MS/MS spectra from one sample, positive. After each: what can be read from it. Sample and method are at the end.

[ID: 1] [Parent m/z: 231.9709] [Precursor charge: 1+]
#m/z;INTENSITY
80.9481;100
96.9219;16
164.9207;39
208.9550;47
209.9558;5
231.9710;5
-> Likely inorganic or metal-containing ion. Estimated probability 0.80. RT 0.2 min.

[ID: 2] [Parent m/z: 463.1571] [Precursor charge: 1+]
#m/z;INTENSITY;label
205.0471;81;C9H10NaO4+
206.0508;4;
266.0760;18;C11H15NaO6+•
463.1565;100;precursor
-> Tentatively COc1cc(C(O)C(CO)Oc2c(OC)cc(C(O)C(O)CO)cc2OC)ccc1O (C21H28O10, [M+Na]+). Estimated probability 0.60. RT 1.7 min.
Ranked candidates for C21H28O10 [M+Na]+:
  COc1cc(C(O)C(CO)Oc2c(OC)cc(C(O)C(O)CO)cc2OC)ccc1O: 0.60
  none of these: 0.40

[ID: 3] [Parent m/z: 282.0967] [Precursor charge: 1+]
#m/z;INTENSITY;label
70.0654;31;C4H8N+
72.0811;4;C4H10N+
73.0285;5;C3H5O2+
87.0442;8;C4H7O2+
88.1122;5;
89.0598;14;C4H9O2+
116.0707;100;C5H10NO2+
120.0808;39;C8H10N+
121.0842;7;
133.0860;6;
136.0619;34;
137.0459;8;
139.0390;16;C7H7O3+
150.0776;27;
167.0339;17;C8H7O4+
167.0703;13;C9H11O3+
185.0446;4;C8H9O5+ (loss of C5H7NO)
236.0910;7;C12H14NO4+ (loss of CH2O2)
282.0944;18;precursor
-> Ion C13H16NO6+, likely [M+H]+ of C13H15NO6; structure open. Estimated probability 0.80. RT 0.5 min.

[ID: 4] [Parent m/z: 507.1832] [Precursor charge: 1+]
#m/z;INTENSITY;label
205.0472;100;C9H10NaO4+
475.1565;11;C22H28NaO10+ (loss of CH4O)
507.1834;31;precursor
-> Tentative composition C23H32NaO11+. Estimated probability 0.73. RT 1.8 min.

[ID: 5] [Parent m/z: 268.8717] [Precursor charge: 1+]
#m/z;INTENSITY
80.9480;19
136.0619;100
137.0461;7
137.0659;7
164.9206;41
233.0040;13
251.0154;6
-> Likely inorganic or metal-containing ion. This scan alone may not settle the call. Estimated probability 0.78. RT 0.3 min.

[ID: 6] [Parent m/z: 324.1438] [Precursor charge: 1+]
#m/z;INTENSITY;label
87.0442;5;C4H7O2+
100.0756;17;C5H10NO+
128.0707;100;C6H10NO2+
324.1429;18;precursor
-> Ion C16H22NO6+, likely [M+H]+ of C16H21NO6; structure open. Estimated probability 0.84. RT 1.3 min.

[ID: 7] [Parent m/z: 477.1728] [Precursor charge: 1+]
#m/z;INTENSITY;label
205.0471;100;C9H10NaO4+
206.0514;6;
250.0816;8;
445.1465;15;C21H26NaO9+ (loss of CH4O)
477.1728;48;precursor
-> Ion C22H30NaO10+, likely [M+Na]+ of C22H30O10; structure open. Estimated probability 0.70. RT 1.8 min.
Ranked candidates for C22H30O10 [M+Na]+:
  COc1cc(O)cc(C(OC)C(CO)Oc2c(OC)cc(C(O)C(O)CO)cc2OC)c1: 0.07
  COc1cc(C(O)C(CO)Oc2c(OC)cc(CC(O)CO)cc2OC)cc(OC)c1O: 0.03
  none of these: 0.90

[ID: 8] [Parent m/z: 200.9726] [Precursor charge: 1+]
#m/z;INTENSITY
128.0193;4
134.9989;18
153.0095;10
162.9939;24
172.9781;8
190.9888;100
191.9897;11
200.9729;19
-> Probably not a sample metabolite as such: calcium adduct ion, CaC8H3NO3+. Estimated probability 0.88. RT 0.2 min.

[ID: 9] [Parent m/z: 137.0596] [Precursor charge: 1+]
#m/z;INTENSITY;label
55.0182;2;C3H3O+ (loss of C5H6O)
55.9349;10;
56.9652;2;
65.0387;2;C5H5+ (loss of C3H4O2)
67.0543;5;C5H7+ (loss of C3H2O2)
79.0543;4;C6H7+ (loss of C2H2O2)
81.0335;2;C5H5O+ (loss of C3H4O)
81.0698;10;C6H9+ (loss of C2O2)
82.0652;8;
83.0492;6;C5H7O+ (loss of C3H2O)
91.0542;44;C7H7+ (loss of CH2O2)
92.0576;8;
94.0409;3;
95.0488;5;C6H7O+ (loss of C2H2O)
95.0855;7;
109.0645;5;C7H9O+ (loss of CO)
110.0600;9;
114.9710;15;
118.0650;5;
121.0648;8;
122.0360;16;C7H6O2+•
128.9507;15;
137.0595;100;precursor
-> Ion C8H9O2+, likely [M+H]+ of C8H8O2; structure open. Estimated probability 0.74. RT 1.5 min.
Ranked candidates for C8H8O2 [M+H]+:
  4-ethylcyclohexa-3,5-diene-1,2-dione, CCC1=CC(=O)C(=O)C=C1: 0.05
  3-ethylcyclohexa-3,5-diene-1,2-dione, CCC1=CC=CC(=O)C1=O: 0.05
  2,6-Dimethylbenzoquinone, CC1=CC(=O)C=C(C)C1=O: 0.04
  none of these: 0.86

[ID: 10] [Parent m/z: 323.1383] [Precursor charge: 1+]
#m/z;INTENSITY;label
51.9568;2;
128.0705;45;C6H10NO2+
129.9525;2;
173.8297;3;
265.0974;9;C16H13N2O2+ (loss of C3H6O)
273.0615;3;
305.1280;9;C19H17N2O2+ (loss of H2O)
323.1390;100;precursor
-> Tentatively Kebuzone, CC(=O)CCC1C(=O)N(c2ccccc2)N(c2ccccc2)C1=O (C19H18N2O3, [M+H]+). Estimated probability 0.53. RT 1.3 min.
Ranked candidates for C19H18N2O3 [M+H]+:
  Kebuzone, CC(=O)CCC1C(=O)N(c2ccccc2)N(c2ccccc2)C1=O: 0.53
  none of these: 0.47

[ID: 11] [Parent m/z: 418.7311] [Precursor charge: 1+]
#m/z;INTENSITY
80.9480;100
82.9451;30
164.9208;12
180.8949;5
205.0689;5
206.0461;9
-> Likely inorganic or metal-containing ion. Estimated probability 0.80. RT 0.3 min.

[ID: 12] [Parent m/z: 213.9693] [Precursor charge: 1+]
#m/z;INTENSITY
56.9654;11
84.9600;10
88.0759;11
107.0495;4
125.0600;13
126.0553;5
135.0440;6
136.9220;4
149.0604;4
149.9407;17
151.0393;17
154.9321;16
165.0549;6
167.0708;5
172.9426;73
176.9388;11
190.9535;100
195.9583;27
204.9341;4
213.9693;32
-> Likely inorganic or metal-containing ion. Estimated probability 0.80. RT 0.8 min.

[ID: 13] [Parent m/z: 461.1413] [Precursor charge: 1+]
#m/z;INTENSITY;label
73.0289;5;C3H5O2+
86.0963;8;
89.0598;19;C4H9O2+
133.0863;10;C6H13O3+
137.0596;3;C8H9O2+
175.0366;4;C8H8NaO3+
205.0472;85;C9H10NaO4+
251.0534;5;
266.0759;26;C11H15NaO6+•
431.1317;4;C20H24NaO9+ (loss of CH2O)
461.1410;100;precursor
-> Ion C21H26NaO10+, likely [M+Na]+ of C21H26O10; structure open. Estimated probability 0.83. RT 1.8 min.
Ranked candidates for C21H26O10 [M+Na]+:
  COc1cc(C(=O)C(CO)Oc2c(OC)cc(C(O)C(O)CO)cc2OC)ccc1O (in silico): 0.23
  none of these: 0.77

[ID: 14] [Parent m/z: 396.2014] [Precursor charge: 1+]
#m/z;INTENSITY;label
72.0814;6;
120.0807;4;
124.9568;4;
137.0600;8;C8H9O2+
140.0682;4;
161.0604;6;C10H9O2+
167.0709;6;C9H11O3+
193.0865;8;C11H13O3+
207.1420;4;
208.1095;4;
225.0932;6;
239.1068;46;
249.1148;7;
255.1014;9;
283.0956;100;C17H15O4+
283.1226;6;
284.1018;6;
289.1121;5;
303.1234;7;C17H19O5+ (loss of C3H11NO2)
315.1220;88;C18H19O5+ (loss of C2H11NO2)
316.1295;5;
333.1323;56;C18H21O6+ (loss of C2H9NO)
351.1449;44;C18H23O7+ (loss of C2H7N)
-> Ion C20H30NO7+, likely [M+NH4]+ of C20H26O7; structure open. Estimated probability 0.74. RT 1.8 min.

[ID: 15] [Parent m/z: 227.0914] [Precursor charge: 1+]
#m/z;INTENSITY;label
73.0286;44;C3H5O2+
121.0651;5;C8H9O+
123.0438;9;C7H7O2+
137.0597;9;C8H9O2+ (loss of C3H6O3)
140.0467;45;C7H8O3+•
149.0603;8;C9H9O2+ (loss of C2H6O3)
155.0702;76;C8H11O3+ (piece *c1cc(OC)c(O)c(OC)c1)
163.9411;6;
167.0703;50;C9H11O3+ (loss of C2H4O2)
177.0547;19;C10H9O3+ (loss of CH6O2)
179.0706;5;C10H11O3+ (loss of CH4O2)
181.0495;100;C9H9O4+ (loss of C2H6O)
181.0858;5;C10H13O3+ (loss of CH2O2)
209.0809;30;C11H13O4+ (loss of H2O)
227.0917;20;precursor
-> [M+H]+ of C11H14O5, probably COc1cc(C(=O)CCO)cc(OC)c1O. Estimated probability 0.72. RT 1.7 min.
Ranked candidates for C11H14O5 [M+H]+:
  COc1cc(C(=O)CCO)cc(OC)c1O: 0.72
  none of these: 0.28

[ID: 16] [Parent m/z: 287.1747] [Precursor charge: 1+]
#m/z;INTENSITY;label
62.0604;5;C2H8NO+
93.0699;20;C7H9+
122.0599;4;C7H8NO+
134.0600;22;C8H8NO+
146.0600;100;C9H8NO+
147.0634;4;
226.1227;67;C15H16NO+ (loss of C2H7NO)
227.1260;4;
287.1748;20;precursor
-> Tentative composition C17H23N2O2+. Estimated probability 0.51. RT 1.8 min.

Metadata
Source given for the study: environmental samples
Instrument: Q Exactive
Preparation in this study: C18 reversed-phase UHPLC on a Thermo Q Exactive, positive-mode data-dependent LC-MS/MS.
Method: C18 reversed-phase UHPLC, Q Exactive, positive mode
Data set: EMP 500 Metabolomics
